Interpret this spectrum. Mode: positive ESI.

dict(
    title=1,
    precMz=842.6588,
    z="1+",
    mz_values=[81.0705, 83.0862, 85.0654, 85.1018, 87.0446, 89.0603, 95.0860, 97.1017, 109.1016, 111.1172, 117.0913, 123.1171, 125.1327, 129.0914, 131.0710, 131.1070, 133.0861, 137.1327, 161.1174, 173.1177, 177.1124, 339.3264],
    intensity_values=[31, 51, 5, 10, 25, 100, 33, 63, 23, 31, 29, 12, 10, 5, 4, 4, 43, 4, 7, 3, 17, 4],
    ion=["C6H9+", "C6H11+", "C5H9O+", "C6H13+", "C4H7O2+", "", "C7H11+", "C7H13+", "C8H13+", "C8H15+", "C6H13O2+", "C9H15+", "C9H17+", "C7H13O2+", "C6H11O3+", "", "", "C10H17+", "C8H17O3+", "", "", "C22H43O2+"]
)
C44H92NO13+; most likely C44H88O13 as [M+NH4]+. No structure assigned. Retention time: 10.8 min.

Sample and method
Acquired on: Q Exactive
Study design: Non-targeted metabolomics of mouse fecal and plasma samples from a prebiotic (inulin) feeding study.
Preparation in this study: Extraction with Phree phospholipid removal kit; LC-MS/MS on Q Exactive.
Run type: pooled QC
Project: Plasma and Fecal Samples
Tags: metabolomics, plasma
